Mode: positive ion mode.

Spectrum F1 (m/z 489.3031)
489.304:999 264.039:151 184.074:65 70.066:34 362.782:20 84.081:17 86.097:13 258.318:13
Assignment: Small ions: 86.097 C5H12N+, 84.081 C5H10N+, 70.066 C4H8N+. Often a marker: 70.066 (proline immonium); isomers are possible. Retention 4.8 min.

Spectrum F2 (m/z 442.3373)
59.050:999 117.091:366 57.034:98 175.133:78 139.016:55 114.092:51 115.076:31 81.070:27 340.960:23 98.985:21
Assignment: Likely PPG (7), CC(O)COC(C)COC(C)COC(C)COC(C)COC(C)COC(C)CO (C21H44O8, [M+NH4]+). Likely class: Organooxygen compounds. Retention 4.8 min.
Possible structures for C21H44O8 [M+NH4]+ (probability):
- PPG (7), CC(O)COC(C)COC(C)COC(C)COC(C)COC(C)COC(C)CO 83%
- CC(O)COCC(C)OCC(C)OCC(C)OCC(C)OCC(C)OCC(C)O 3%
- not listed 14%
Peaks:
- 57.034: C3H5O+
- 59.050: C3H7O+
- 117.091: C6H13O2+
- 175.133: C9H19O3+

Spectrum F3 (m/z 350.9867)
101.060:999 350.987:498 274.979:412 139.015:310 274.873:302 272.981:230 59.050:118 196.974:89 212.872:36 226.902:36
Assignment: The ion is C9H18Cl3NaO4P+. What was isolated is the M+2 isotope of that ion. Retention 4.8 min.

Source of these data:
Source: Bathymodiolus brooksi
MS platform: Q Exactive
Preparation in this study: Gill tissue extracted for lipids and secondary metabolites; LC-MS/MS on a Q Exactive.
Material: gill tissue
Study: Bathymodiolus comp
Repository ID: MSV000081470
